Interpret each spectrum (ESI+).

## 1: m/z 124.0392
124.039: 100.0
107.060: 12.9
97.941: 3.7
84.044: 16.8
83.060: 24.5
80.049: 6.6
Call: Best ion formula, uncertain: C6H6NO2+. The spectrum may be mixed. tR 17.5 min. Collision energy 40.

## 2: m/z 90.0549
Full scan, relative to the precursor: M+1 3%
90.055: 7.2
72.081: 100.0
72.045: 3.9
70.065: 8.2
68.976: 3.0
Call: Composition C3H8NO2+; not identified further. Some main peaks are unassigned, so the spectrum may be mixed. tR 17.5 min. Collision energy 40.

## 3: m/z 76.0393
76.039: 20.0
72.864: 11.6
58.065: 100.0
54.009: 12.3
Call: Composition C2H6NO2+; not identified further. This scan alone may not settle the call. Some main peaks are unassigned, so the spectrum may be mixed. tR 18.0 min. Collision energy 40.

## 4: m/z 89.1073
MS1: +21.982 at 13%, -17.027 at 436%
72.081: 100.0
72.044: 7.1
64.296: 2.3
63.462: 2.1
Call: [M+H]+ of C4H12N2; best candidate, uncertain: Putrescine, NCCCCN. Likely class: Organonitrogen compounds. tR 17.6 min. Collision energy 40.
Annotated peaks: 72.081 C4H10N+ (loss of NH3)
Chance of each structure for C4H12N2 [M+H]+: 0.67 Putrescine, NCCCCN | 0.33 something else

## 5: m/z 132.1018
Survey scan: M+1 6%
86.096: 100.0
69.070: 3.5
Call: Likely formula C6H13NO2 ([M+H]+, ion C6H14NO2+). Likely class: Carboxylic acids and derivatives. tR 17.2 min. Collision energy 40.
Annotated peaks: 86.096 C5H12N+ (loss of CH2O2)
Chance of each structure for C6H13NO2 [M+H]+: 0.36 Leucine, CC(C)CC(N)C(=O)O | 0.09 Isoleucine, CCC(C)C(N)C(=O)O | 0.55 something else

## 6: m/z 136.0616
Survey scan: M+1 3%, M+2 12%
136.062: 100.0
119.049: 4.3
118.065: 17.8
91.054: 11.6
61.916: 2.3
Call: Best ion formula, uncertain: C5H6N5+. tR 17.1 min. Collision energy 40.

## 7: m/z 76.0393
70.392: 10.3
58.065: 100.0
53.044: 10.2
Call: Composition C2H6NO2+; not identified further. This scan alone may not settle the call. Some main peaks are unassigned, so the spectrum may be mixed. tR 18.2 min. Collision energy 40.

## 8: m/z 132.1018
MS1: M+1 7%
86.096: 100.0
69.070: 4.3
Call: [M+H]+ of C6H13NO2; a weak lead is Isoleucine, CCC(C)C(N)C(=O)O or something close to it. Likely class: Carboxylic acids and derivatives. tR 17.6 min. Collision energy 40.
Annotated peaks: 86.096 C5H12N+ (loss of CH2O2) | 69.070 C5H9+ (loss of CH5NO2)
Chance of each structure for C6H13NO2 [M+H]+: 0.26 Isoleucine, CCC(C)C(N)C(=O)O | 0.09 Leucine, CC(C)CC(N)C(=O)O | 0.03 Norleucine, CCCCC(N)C(=O)O | 0.62 something else

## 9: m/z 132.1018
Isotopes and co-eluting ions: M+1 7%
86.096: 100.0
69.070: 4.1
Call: Likely formula C6H13NO2 ([M+H]+, ion C6H14NO2+). Likely class: Carboxylic acids and derivatives. tR 18.4 min. Collision energy 40.
Annotated peaks: 86.096 C5H12N+ (loss of CH2O2) | 69.070 C5H9+ (loss of CH5NO2)
Chance of each structure for C6H13NO2 [M+H]+: 0.36 Leucine, CC(C)CC(N)C(=O)O | 0.08 Isoleucine, CCC(C)C(N)C(=O)O | 0.03 Norleucine, CCCCC(N)C(=O)O | 0.53 something else

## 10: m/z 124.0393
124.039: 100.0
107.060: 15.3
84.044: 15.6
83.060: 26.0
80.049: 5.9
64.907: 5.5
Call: Best ion formula, uncertain: C6H6NO2+. The spectrum may be mixed. tR 17.9 min. Collision energy 40.

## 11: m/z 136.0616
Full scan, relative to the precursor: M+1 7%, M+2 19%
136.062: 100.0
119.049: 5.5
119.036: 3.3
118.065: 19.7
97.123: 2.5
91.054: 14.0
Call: Composition C5H6N5+; not identified further. tR 18.1 min. Collision energy 40.

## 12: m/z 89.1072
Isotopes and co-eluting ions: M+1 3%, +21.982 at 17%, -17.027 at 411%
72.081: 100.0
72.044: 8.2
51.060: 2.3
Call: Likely formula C4H12N2 ([M+H]+, ion C4H13N2+). Likely class: Organonitrogen compounds. tR 17.2 min. Collision energy 40.
Annotated peaks: 72.081 C4H10N+ (loss of NH3)
Chance of each structure for C4H12N2 [M+H]+: 0.14 Putrescine, NCCCCN | 0.05 1,1-Dimethylethylenediamine, CN(C)CCN | 0.04 3-aminopropyl(methanidyl)azanium, [CH2-][NH2+]CCCN | 0.03 N-Ethylethylenediamine, CCNCCN | 0.74 something else

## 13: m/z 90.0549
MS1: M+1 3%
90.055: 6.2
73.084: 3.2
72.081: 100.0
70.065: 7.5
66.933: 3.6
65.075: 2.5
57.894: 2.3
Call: Best ion formula, uncertain: C3H8NO2+. Some main peaks are unassigned, so the spectrum may be mixed. tR 17.9 min. Collision energy 40.

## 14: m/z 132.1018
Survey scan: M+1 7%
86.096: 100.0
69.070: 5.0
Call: Likely formula C6H13NO2 ([M+H]+, ion C6H14NO2+). Likely class: Carboxylic acids and derivatives. tR 17.0 min. Collision energy 40.
Annotated peaks: 86.096 C5H12N+ (loss of CH2O2) | 69.070 C5H9+ (loss of CH5NO2)
Chance of each structure for C6H13NO2 [M+H]+: 0.30 Norleucine, CCCCC(N)C(=O)O | 0.12 Leucine, CC(C)CC(N)C(=O)O | 0.03 Isoleucine, CCC(C)C(N)C(=O)O | 0.55 something else

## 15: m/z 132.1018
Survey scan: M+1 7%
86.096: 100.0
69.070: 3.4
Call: Likely formula C6H13NO2 ([M+H]+, ion C6H14NO2+). Likely class: Carboxylic acids and derivatives. tR 18.0 min. Collision energy 40.
Annotated peaks: 86.096 C5H12N+ (loss of CH2O2)
Chance of each structure for C6H13NO2 [M+H]+: 0.30 Norleucine, CCCCC(N)C(=O)O | 0.14 Leucine, CC(C)CC(N)C(=O)O | 0.03 Isoleucine, CCC(C)C(N)C(=O)O | 0.53 something else

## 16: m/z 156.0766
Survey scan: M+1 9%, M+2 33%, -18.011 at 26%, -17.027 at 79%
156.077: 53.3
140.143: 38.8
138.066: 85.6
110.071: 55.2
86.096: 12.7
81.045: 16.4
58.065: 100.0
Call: [M+H]+ of C6H9N3O2; best candidate, uncertain: histidine, NC(Cc1c[nH]cn1)C(=O)O. tR 17.8 min. Collision energy 40.
Annotated peaks: 156.077 C6H10N3O2+ (precursor) | 138.066 C6H8N3O+ (loss of H2O) | 110.071 C5H8N3+ (loss of CH2O2) | 81.045 C4H5N2+ (loss of C2H5NO2) | 58.065 C3H8N+ (loss of C3H2N2O2)
Chance of each structure for C6H9N3O2 [M+H]+: 0.68 histidine, NC(Cc1c[nH]cn1)C(=O)O | 0.32 something else

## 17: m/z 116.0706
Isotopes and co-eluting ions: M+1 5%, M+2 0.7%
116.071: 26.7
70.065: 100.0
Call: Likely formula C5H9NO2 ([M+H]+, ion C5H10NO2+). Likely class: Carboxylic acids and derivatives. This scan alone may not settle the call. tR 17.8 min. Collision energy 40.
Annotated peaks: 116.071 C5H10NO2+ (precursor) | 70.065 C4H8N+ (loss of CH2O2)
Chance of each structure for C5H9NO2 [M+H]+: 0.32 Proline, O=C(O)C1CCCN1 | 0.68 something else

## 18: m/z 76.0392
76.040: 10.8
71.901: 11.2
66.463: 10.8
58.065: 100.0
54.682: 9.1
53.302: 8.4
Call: Composition C2H6NO2+; not identified further. This scan alone may not settle the call. Some main peaks are unassigned, so the spectrum may be mixed. tR 17.4 min. Collision energy 40.

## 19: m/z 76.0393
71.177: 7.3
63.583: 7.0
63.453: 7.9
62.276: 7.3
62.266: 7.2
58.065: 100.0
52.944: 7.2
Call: Composition C2H6NO2+; not identified further. This scan alone may not settle the call. Some main peaks are unassigned, so the spectrum may be mixed. tR 18.4 min. Collision energy 40.

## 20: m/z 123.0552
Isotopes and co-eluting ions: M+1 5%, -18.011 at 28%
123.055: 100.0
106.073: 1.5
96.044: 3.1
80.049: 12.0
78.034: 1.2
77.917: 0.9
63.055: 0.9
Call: Likely Nicotinamide, NC(=O)c1cccnc1 or a close isomer (C6H6N2O, [M+H]+). Likely class: Pyridines and derivatives. tR 18.1 min. Collision energy 40.
Annotated peaks: 123.055 C6H7N2O+ (precursor) | 96.044 C5H6NO+ (loss of HCN) | 80.049 C5H6N+ (loss of HNCO) | 78.034 C5H4N+ (loss of CH3NO)
Chance of each structure for C6H6N2O [M+H]+: 0.44 Nicotinamide, NC(=O)c1cccnc1 | 0.56 something else

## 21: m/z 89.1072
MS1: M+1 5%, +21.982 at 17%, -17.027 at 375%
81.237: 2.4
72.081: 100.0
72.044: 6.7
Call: [M+H]+ of C4H12N2; best candidate, uncertain: Putrescine, NCCCCN. Likely class: Organonitrogen compounds. tR 17.8 min. Collision energy 40.
Annotated peaks: 72.081 C4H10N+ (loss of NH3)
Chance of each structure for C4H12N2 [M+H]+: 0.67 Putrescine, NCCCCN | 0.33 something else

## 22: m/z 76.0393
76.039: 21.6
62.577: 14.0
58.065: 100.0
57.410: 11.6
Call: Composition C2H6NO2+; not identified further. This scan alone may not settle the call. Some main peaks are unassigned, so the spectrum may be mixed. tR 17.2 min. Collision energy 40.

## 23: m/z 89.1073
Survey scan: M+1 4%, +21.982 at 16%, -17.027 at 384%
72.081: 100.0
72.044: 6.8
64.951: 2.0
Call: Likely formula C4H12N2 ([M+H]+, ion C4H13N2+). Likely class: Organonitrogen compounds. tR 18.2 min. Collision energy 40.
Annotated peaks: 72.081 C4H10N+ (loss of NH3)
Chance of each structure for C4H12N2 [M+H]+: 0.14 Putrescine, NCCCCN | 0.04 1,1-Dimethylethylenediamine, CN(C)CCN | 0.03 N-Ethylethylenediamine, CCNCCN | 0.79 something else

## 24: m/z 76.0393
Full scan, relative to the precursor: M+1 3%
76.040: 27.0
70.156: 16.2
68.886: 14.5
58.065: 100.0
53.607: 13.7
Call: Composition C2H6NO2+; not identified further. This scan alone may not settle the call. Some main peaks are unassigned, so the spectrum may be mixed. tR 17.6 min. Collision energy 40.

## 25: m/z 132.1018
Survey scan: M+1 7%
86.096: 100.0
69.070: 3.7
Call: Likely formula C6H13NO2 ([M+H]+, ion C6H14NO2+). Likely class: Carboxylic acids and derivatives. tR 17.4 min. Collision energy 40.
Annotated peaks: 86.096 C5H12N+ (loss of CH2O2)
Chance of each structure for C6H13NO2 [M+H]+: 0.36 Leucine, CC(C)CC(N)C(=O)O | 0.08 Isoleucine, CCC(C)C(N)C(=O)O | 0.56 something else

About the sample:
Source: Mus musculus
Instrument: Thermo Q Exactive Orbitrap
This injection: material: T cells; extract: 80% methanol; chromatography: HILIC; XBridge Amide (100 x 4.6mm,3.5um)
